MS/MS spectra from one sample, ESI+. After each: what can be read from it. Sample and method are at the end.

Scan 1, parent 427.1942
m/z 59.050 I 7 <C3H7O+>
m/z 81.070 I 4 <C6H9+>
m/z 93.070 I 3 <C7H9+>
m/z 95.049 I 4 <C6H7O+>
m/z 95.086 I 5 <C7H11+>
m/z 99.044 I 7 <C5H7O2+>
m/z 107.086 I 6 <C8H11+>
m/z 109.101 I 3 <C8H13+>
m/z 111.081 I 3 <C7H11O+>
m/z 119.085 I 4 <C9H11+>
m/z 121.101 I 3 <C9H13+>
m/z 123.081 I 5 <C8H11O+>
m/z 125.060 I 4 <C7H9O2+>
m/z 125.096 I 7 <C8H13O+>
m/z 127.076 I 6 <C7H11O2+>
m/z 133.102 I 4 <C10H13+>
m/z 137.096 I 4 <C9H13O+>
m/z 151.076 I 3 <C9H11O2+>
m/z 183.063 I 12 <C7H12NaO4+>
m/z 189.113 I 4 <C9H17O4+>
m/z 197.079 I 4 <C8H14NaO4+>
m/z 209.117 I 4 <C12H17O3+>
m/z 211.094 I 12 <C9H16NaO4+>
m/z 239.089 I 6 <C10H16NaO5+>
m/z 245.138 I 4 <C12H21O5+>
m/z 253.105 I 4 <C11H18NaO5+>
m/z 267.121 I 12 <C12H20NaO5+>
m/z 427.194 I 100 <precursor>
What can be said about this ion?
Ion C19H32NaO9+, likely [M+Na]+ of C19H32O9; structure open. RT = 219 s

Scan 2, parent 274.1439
m/z 69.070 I 4 <C5H9+>
m/z 84.081 I 5 <C5H10N+>
m/z 86.097 I 17 <C5H12N+>
m/z 95.086 I 3
m/z 99.044 I 3
m/z 112.076 I 6 <C6H10NO+>
m/z 115.054 I 3
m/z 121.101 I 2
m/z 123.044 I 13 <C7H7O2+>
m/z 133.065 I 4 <C9H9O+>
m/z 143.049 I 2
m/z 147.044 I 9 <C9H7O2+>
m/z 151.099 I 3
m/z 152.107 I 8 <C9H14NO+>
m/z 161.060 I 11 <C10H9O2+>
m/z 171.044 I 6 <C11H7O2+>
m/z 189.055 I 89 <C11H9O3+ (loss of C5H11N)>
m/z 190.058 I 13
m/z 239.164 I 2
m/z 274.144 I 100 <precursor>
Annotation?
[M+H]+ of C16H19NO3; best candidate, uncertain: O=C(C=CC=Cc1ccc(O)c(O)c1)N1CCCCC1. RT = 221 s.
Chance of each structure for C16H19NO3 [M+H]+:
- O=C(C=CC=Cc1ccc(O)c(O)c1)N1CCCCC1 0.65
- other 0.35

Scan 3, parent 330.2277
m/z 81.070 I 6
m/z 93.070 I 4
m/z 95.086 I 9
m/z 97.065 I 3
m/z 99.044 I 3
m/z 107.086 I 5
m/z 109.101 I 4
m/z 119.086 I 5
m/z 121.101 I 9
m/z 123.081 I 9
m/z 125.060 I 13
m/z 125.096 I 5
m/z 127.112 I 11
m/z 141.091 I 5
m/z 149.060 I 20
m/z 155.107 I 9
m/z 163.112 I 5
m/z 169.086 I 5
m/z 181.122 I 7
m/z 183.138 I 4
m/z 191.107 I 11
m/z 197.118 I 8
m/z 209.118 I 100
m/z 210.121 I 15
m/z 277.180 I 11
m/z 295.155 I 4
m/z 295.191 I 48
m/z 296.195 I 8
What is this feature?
Ion C17H32NO5+, likely [M+NH4]+ of C17H28O5; structure open. Some main peaks are unassigned, so the spectrum may be mixed. RT = 220 s

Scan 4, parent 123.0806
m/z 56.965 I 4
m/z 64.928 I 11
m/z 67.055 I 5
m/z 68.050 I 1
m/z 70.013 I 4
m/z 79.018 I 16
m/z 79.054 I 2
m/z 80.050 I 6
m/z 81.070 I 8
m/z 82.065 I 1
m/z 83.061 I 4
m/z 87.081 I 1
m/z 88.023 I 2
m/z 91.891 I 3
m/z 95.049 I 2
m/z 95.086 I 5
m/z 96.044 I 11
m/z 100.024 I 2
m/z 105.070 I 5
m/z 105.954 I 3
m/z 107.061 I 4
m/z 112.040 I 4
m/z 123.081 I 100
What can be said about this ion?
Ion C8H11O+, likely [M+H]+ of C8H10O; structure open. RT = 219 s

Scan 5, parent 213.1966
m/z 55.055 I 10 <C4H7+>
m/z 61.040 I 13
m/z 67.055 I 7 <C5H7+>
m/z 69.070 I 7 <C5H9+>
m/z 71.086 I 6 <C5H11+>
m/z 73.040 I 100 <C2H5N2O+>
m/z 81.070 I 9 <C6H9+>
m/z 83.086 I 16 <C6H11+>
m/z 88.076 I 12 <C4H10NO+>
m/z 93.070 I 8 <C7H9+>
m/z 95.086 I 15 <C7H11+>
m/z 97.065 I 10 <C6H9O+>
m/z 97.101 I 17 <C7H13+>
m/z 107.086 I 8 <C8H11+>
m/z 109.101 I 15 <C8H13+>
m/z 111.081 I 8 <C7H11O+>
m/z 119.086 I 5
m/z 121.101 I 14 <C9H13+ (loss of C3H12N2O)>
m/z 123.081 I 7
m/z 133.101 I 7
m/z 135.117 I 10 <C10H15+ (loss of C2H10N2O)>
m/z 137.097 I 16
m/z 149.133 I 9 <C11H17+ (loss of CH8N2O)>
m/z 161.133 I 5
m/z 170.190 I 8 <C11H24N+ (loss of HNCO)>
m/z 177.128 I 7
m/z 195.139 I 19
m/z 213.197 I 91 <precursor>
Annotation?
Ion C12H25N2O+, likely [M+H]+ of C12H24N2O; structure open. RT = 222 s

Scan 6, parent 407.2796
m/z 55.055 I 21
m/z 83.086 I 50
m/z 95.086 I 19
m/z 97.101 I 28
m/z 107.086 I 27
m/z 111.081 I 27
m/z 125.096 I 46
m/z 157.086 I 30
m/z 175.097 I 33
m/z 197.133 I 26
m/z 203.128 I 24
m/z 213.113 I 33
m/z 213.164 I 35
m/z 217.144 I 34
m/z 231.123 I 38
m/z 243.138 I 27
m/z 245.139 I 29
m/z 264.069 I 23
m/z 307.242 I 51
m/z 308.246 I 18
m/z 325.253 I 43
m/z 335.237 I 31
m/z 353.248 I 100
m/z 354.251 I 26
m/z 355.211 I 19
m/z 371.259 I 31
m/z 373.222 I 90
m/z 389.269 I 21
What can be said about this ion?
Mass differences fit H2O to 389.269, 2 H2O to 371.259, 3 H2O to 353.248. By mass alone: 157.086 C8H13O3+, 125.096 C8H13O+, 111.081 C7H11O+, 107.086 C8H11+, 97.101 C7H13+, 95.086 C7H11+, 83.086 C6H11+, 55.055 C4H7+. RT = 221 s

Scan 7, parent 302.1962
m/z 67.055 I 7 <C5H7+>
m/z 81.070 I 11 <C6H9+>
m/z 85.065 I 18 <C5H9O+>
m/z 93.070 I 6 <C7H9+>
m/z 95.086 I 10 <C7H11+>
m/z 97.065 I 11 <C6H9O+>
m/z 99.044 I 34 <C5H7O2+>
m/z 107.086 I 9 <C8H11+>
m/z 109.065 I 10 <C7H9O+>
m/z 109.101 I 12 <C8H13+>
m/z 111.081 I 7 <C7H11O+>
m/z 119.086 I 10 <C9H11+>
m/z 121.101 I 8 <C9H13+>
m/z 123.081 I 7 <C8H11O+>
m/z 124.076 I 23
m/z 133.102 I 8 <C10H13+>
m/z 139.076 I 7 <C8H11O2+>
m/z 145.086 I 33 <C7H13O3+>
m/z 147.117 I 10 <C11H15+>
m/z 151.076 I 6 <C9H11O2+>
m/z 169.086 I 10 <C9H13O3+>
m/z 180.102 I 100
m/z 181.105 I 7
m/z 201.054 I 7
m/z 207.138 I 19 <C13H19O2+ (loss of C2H9NO3)>
m/z 221.154 I 8 <C14H21O2+ (loss of CH7NO3)>
m/z 249.149 I 15 <C15H21O3+ (loss of 2 H2O + NH3)>
m/z 267.160 I 20 <C15H23O4+ (loss of H2O + NH3)>
What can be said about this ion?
The ion is C15H28NO5+. RT = 220 s

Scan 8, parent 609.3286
m/z 124.076 I 11 <C7H10NO+>
m/z 180.102 I 100 <C10H14NO2+>
m/z 181.106 I 10
m/z 303.171 I 40 <C17H23N2O3+>
m/z 304.174 I 7
m/z 317.150 I 2
Annotation?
Tentative composition C33H45N4O7+. Class: Tetrapyrroles and derivatives. RT = 220 s

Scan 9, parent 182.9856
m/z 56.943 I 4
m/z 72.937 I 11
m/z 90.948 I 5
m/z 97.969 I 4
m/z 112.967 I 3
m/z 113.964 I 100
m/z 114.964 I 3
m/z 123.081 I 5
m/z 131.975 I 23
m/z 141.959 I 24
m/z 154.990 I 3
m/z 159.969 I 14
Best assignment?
Likely inorganic or metal-containing ion. RT = 218 s

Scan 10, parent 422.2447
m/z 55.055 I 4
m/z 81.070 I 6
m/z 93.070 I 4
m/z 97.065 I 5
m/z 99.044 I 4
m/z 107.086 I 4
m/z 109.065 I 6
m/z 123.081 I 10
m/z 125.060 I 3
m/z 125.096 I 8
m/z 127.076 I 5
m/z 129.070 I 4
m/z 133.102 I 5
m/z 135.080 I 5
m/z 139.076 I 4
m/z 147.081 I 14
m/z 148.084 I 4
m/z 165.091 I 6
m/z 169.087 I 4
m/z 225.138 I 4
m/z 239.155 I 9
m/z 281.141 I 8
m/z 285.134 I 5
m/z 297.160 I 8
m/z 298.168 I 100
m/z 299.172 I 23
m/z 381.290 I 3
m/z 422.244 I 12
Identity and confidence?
Ranked ion formulas (unconfirmed): C25H32N3O3+, score 0.76. Top candidate: [M+H]+ of C25H31N3O3. Under C25H32N3O3+: main product ions: 297.160 C18H21N2O2+, 239.155 C16H19N2+, 225.138 C15H17N2+, 165.091 C10H13O2+, 147.081 C10H11O+, 139.076 C8H11O2+, 135.080 C9H11O+, 133.102 C10H13+, 127.076 C7H11O2+, 125.096 C8H13O+, 123.081 C8H11O+, 109.065 C7H9O+, 107.086 C8H11+, 97.065 C6H9O+, 93.070 C7H9+, 81.070 C6H9+. RT = 212 s

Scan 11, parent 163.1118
m/z 55.055 I 37 <C4H7+>
m/z 57.070 I 84 <C4H9+>
m/z 57.072 I 12
m/z 58.059 I 6
m/z 59.050 I 9 <C3H7O+>
m/z 59.946 I 6
m/z 65.979 I 5
m/z 67.055 I 5 <C5H7+ (loss of C6H8O)>
m/z 69.070 I 7 <C5H9+ (loss of C6H6O)>
m/z 74.060 I 6
m/z 79.054 I 11 <C6H7+ (loss of C5H8O)>
m/z 89.060 I 100
m/z 91.054 I 8 <C7H7+ (loss of C4H8O)>
m/z 93.070 I 26 <C7H9+ (loss of C4H6O)>
m/z 95.086 I 6 <C7H11+ (loss of C4H4O)>
m/z 101.096 I 11
m/z 105.034 I 61 <C7H5O+ (loss of C4H10)>
m/z 105.070 I 12 <C8H9+ (loss of C3H6O)>
m/z 107.071 I 19
m/z 107.086 I 24 <C8H11+ (loss of C3H4O)>
m/z 117.055 I 7
m/z 117.070 I 10 <C9H9+ (loss of C2H6O)>
m/z 119.086 I 8 <C9H11+ (loss of C2H4O)>
m/z 121.101 I 14 <C9H13+ (loss of C2H2O)>
m/z 135.117 I 15 <C10H15+ (loss of CO)>
m/z 144.066 I 11
m/z 145.102 I 27 <C11H13+ (loss of H2O)>
m/z 163.112 I 54 <precursor>
Identity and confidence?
The ion is C11H15O+. RT = 215 s

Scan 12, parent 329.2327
m/z 81.070 I 18 <C6H9+>
m/z 95.086 I 20 <C7H11+>
m/z 97.065 I 22 <C6H9O+>
m/z 99.044 I 19 <C5H7O2+>
m/z 107.086 I 20 <C8H11+>
m/z 121.101 I 19 <C9H13+>
m/z 123.081 I 46 <C8H11O+>
m/z 125.060 I 17 <C7H9O2+>
m/z 125.096 I 30 <C8H13O+>
m/z 127.112 I 36 <C8H15O+>
m/z 141.091 I 32 <C8H13O2+>
m/z 149.096 I 19 <C10H13O+>
m/z 155.107 I 22 <C9H15O2+>
m/z 165.128 I 16 <C11H17O+>
m/z 167.107 I 16 <C10H15O2+>
m/z 169.086 I 100 <C9H13O3+>
m/z 189.128 I 23
m/z 193.159 I 17 <C13H21O+>
m/z 209.117 I 28
m/z 211.169 I 17 <C13H23O2+>
m/z 249.149 I 20 <C15H21O3+ (loss of C3H12O2)>
m/z 267.159 I 31 <C15H23O4+ (loss of C3H10O)>
m/z 275.202 I 21 <C18H27O2+ (loss of 3 H2O)>
m/z 277.180 I 20 <C17H25O3+ (loss of CH8O2)>
m/z 295.155 I 30
m/z 295.191 I 43 <C17H27O4+ (loss of CH6O)>
m/z 311.222 I 19 <C18H31O4+ (loss of H2O)>
m/z 313.165 I 48
Best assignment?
Ion C18H33O5+, likely [M+H]+ of C18H32O5; structure open. RT = 209 s

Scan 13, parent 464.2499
m/z 79.055 I 4 <C6H7+>
m/z 83.086 I 10 <C6H11+>
m/z 93.070 I 10 <C7H9+>
m/z 95.086 I 10 <C7H11+>
m/z 97.101 I 19 <C7H13+>
m/z 107.086 I 5 <C8H11+>
m/z 111.081 I 12 <C7H11O+>
m/z 121.065 I 6 <C8H9O+>
m/z 125.096 I 31 <C8H13O+>
m/z 135.081 I 5 <C9H11O+>
m/z 139.076 I 76 <C8H11O2+>
m/z 140.079 I 8
m/z 167.070 I 40 <C9H11O3+>
m/z 171.102 I 11 <C9H15O3+>
m/z 189.113 I 24 <C9H17O4+>
m/z 213.113 I 7 <C11H17O4+>
m/z 227.128 I 100 <C12H19O4+>
m/z 228.131 I 9
m/z 231.123 I 7 <C11H19O5+>
m/z 241.107 I 21 <C12H17O5+>
m/z 245.139 I 46 <C12H21O5+>
m/z 251.126 I 7
m/z 259.118 I 9 <C12H19O6+>
m/z 411.202 I 21 <C21H31O8+ (loss of 2 H2O + NH3)>
m/z 412.206 I 6
m/z 429.212 I 20 <C21H33O9+ (loss of H2O + NH3)>
m/z 430.216 I 5
m/z 431.228 I 9
Annotation?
Tentative composition C21H38NO10+. RT = 217 s

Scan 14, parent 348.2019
m/z 67.055 I 5 <C5H7+>
m/z 69.070 I 6 <C5H9+>
m/z 79.055 I 7 <C6H7+>
m/z 81.070 I 8 <C6H9+>
m/z 83.086 I 9 <C6H11+>
m/z 95.086 I 5 <C7H11+>
m/z 97.065 I 19 <C6H9O+>
m/z 97.101 I 31 <C7H13+>
m/z 99.044 I 7 <C5H7O2+>
m/z 107.049 I 5 <C7H7O+>
m/z 107.086 I 11 <C8H11+>
m/z 111.081 I 12 <C7H11O+>
m/z 125.060 I 40 <C7H9O2+>
m/z 125.096 I 41 <C8H13O+>
m/z 127.112 I 5 <C8H15O+>
m/z 135.081 I 6 <C9H11O+>
m/z 139.076 I 5 <C8H11O2+>
m/z 143.071 I 13 <C7H11O3+>
m/z 153.092 I 7 <C9H13O2+>
m/z 157.086 I 29 <C8H13O3+>
m/z 171.102 I 24 <C9H15O3+>
m/z 189.112 I 51 <C9H17O4+>
m/z 259.133 I 5 <C16H19O3+ (loss of H11NO4)>
m/z 277.144 I 9 <C16H21O4+ (loss of H9NO3)>
m/z 295.154 I 42 <C16H23O5+ (loss of 2 H2O + NH3)>
m/z 296.158 I 7
m/z 313.165 I 100 <C16H25O6+ (loss of H2O + NH3)>
m/z 314.168 I 15
Best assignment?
Tentative composition C16H30NO7+. RT = 210 s

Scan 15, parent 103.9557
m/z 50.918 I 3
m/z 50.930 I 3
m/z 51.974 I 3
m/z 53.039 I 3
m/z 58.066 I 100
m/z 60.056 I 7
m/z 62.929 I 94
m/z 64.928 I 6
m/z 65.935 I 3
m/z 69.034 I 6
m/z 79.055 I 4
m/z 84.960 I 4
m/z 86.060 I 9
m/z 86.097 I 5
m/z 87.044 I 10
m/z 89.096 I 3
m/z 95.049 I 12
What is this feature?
Unknown. RT = 220 s

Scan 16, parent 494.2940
m/z 59.050 I 4
m/z 81.070 I 4 <C6H9+>
m/z 83.086 I 3
m/z 91.891 I 3
m/z 93.070 I 4
m/z 97.101 I 3
m/z 109.065 I 3
m/z 119.086 I 3
m/z 121.101 I 3
m/z 123.081 I 6 <C8H11O+>
m/z 125.096 I 5 <C8H13O+>
m/z 127.112 I 3
m/z 151.075 I 4 <C9H11O2+>
m/z 171.102 I 3
m/z 184.074 I 5
m/z 189.113 I 4
m/z 227.129 I 12 <C12H19O4+>
m/z 231.123 I 3
m/z 245.139 I 5 <C12H21O5+>
m/z 271.118 I 8
m/z 289.128 I 3
m/z 323.889 I 3
m/z 396.326 I 33 <C27H42NO+ (loss of H2O4S)>
m/z 397.331 I 4
m/z 414.337 I 100 <C27H44NO2+ (loss of SO3)>
m/z 415.340 I 29
m/z 416.344 I 4
m/z 494.295 I 14 <precursor>
Annotation?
Ion C27H44NO5S+, likely [M+H]+ of C27H43NO5S; structure open. RT = 213 s

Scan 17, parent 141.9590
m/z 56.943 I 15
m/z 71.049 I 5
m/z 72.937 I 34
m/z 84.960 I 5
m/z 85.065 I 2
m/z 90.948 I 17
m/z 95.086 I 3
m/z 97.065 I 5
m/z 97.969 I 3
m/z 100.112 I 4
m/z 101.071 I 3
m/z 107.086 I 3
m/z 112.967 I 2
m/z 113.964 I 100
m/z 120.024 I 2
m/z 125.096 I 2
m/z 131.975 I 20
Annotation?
Likely inorganic or metal-containing ion. RT = 209 s

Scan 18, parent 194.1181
m/z 58.066 I 18 <C3H8N+>
m/z 81.070 I 8 <C6H9+>
m/z 85.065 I 6 <C5H9O+>
m/z 89.060 I 22
m/z 93.070 I 8 <C7H9+>
m/z 94.065 I 8 <C6H8N+>
m/z 95.086 I 5 <C7H11+ (loss of C4H5NO2)>
m/z 101.060 I 5 <C5H9O2+ (loss of C6H7N)>
m/z 107.086 I 10 <C8H11+ (loss of C3H5NO2)>
m/z 109.959 I 11
m/z 113.964 I 4
m/z 121.102 I 4 <C9H13+ (loss of C2H3NO2)>
m/z 123.081 I 4 <C8H11O+ (loss of C3H5NO)>
m/z 130.017 I 8
m/z 133.086 I 5
m/z 133.101 I 4 <C10H13+ (loss of CH3NO2)>
m/z 135.044 I 46 <C8H7O2+ (loss of C3H9N)>
m/z 135.081 I 5 <C9H11O+ (loss of C2H5NO)>
m/z 135.117 I 17 <C10H15+ (loss of CHNO2)>
m/z 138.055 I 22 <C7H8NO2+ (loss of C4H8)>
m/z 148.112 I 11 <C10H14N+ (loss of CH2O2)>
m/z 151.112 I 4 <C10H15O+ (loss of HNCO)>
m/z 153.949 I 5
m/z 159.117 I 6
m/z 170.973 I 4
m/z 172.978 I 5
m/z 177.128 I 6
m/z 194.118 I 100 <precursor>
Which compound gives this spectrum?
Ion C11H16NO2+, likely [M+H]+ of C11H15NO2; structure open. RT = 211 s.
Chance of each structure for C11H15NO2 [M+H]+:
- 4-(Butylamino)benzoic acid, CCCCNc1ccc(C(=O)O)cc1 0.12
- other 0.88

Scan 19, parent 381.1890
m/z 59.050 I 5 <C3H7O+>
m/z 85.065 I 6 <C5H9O+>
m/z 97.065 I 9 <C6H9O+>
m/z 99.044 I 8 <C5H7O2+>
m/z 107.086 I 6 <C8H11+>
m/z 109.065 I 7 <C7H9O+>
m/z 115.076 I 10 <C6H11O2+>
m/z 123.042 I 6 <C5H8NaO2+>
m/z 123.081 I 8 <C8H11O+>
m/z 125.060 I 6 <C7H9O2+>
m/z 126.022 I 7
m/z 127.075 I 5 <C7H11O2+>
m/z 127.112 I 7 <C8H15O+>
m/z 139.113 I 5 <C9H15O+>
m/z 151.075 I 5 <C9H11O2+>
m/z 157.101 I 5 <C12H13+>
m/z 183.101 I 6 <C10H15O3+>
m/z 187.148 I 5 <C14H19+>
m/z 203.144 I 5 <C14H19O+>
m/z 239.144 I 6 <C17H19O+>
m/z 251.127 I 5 <C12H20NaO4+>
m/z 257.129 I 5
m/z 258.112 I 13
m/z 259.121 I 22
m/z 321.168 I 6 <C16H26NaO5+ (loss of C2H4O2)>
m/z 325.149 I 5
m/z 347.222 I 5
m/z 381.189 I 100 <precursor>
Best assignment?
Tentative composition C18H30NaO7+. This ion alone may not settle the call. RT = 215 s

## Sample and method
Species: Homo sapiens
Mass spectrometer: Q Exactive
Study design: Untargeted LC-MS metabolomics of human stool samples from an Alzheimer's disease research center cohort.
Material: stool
Title: U19 Stanford ADRC Samples
Tags: metabolomics, stool samples
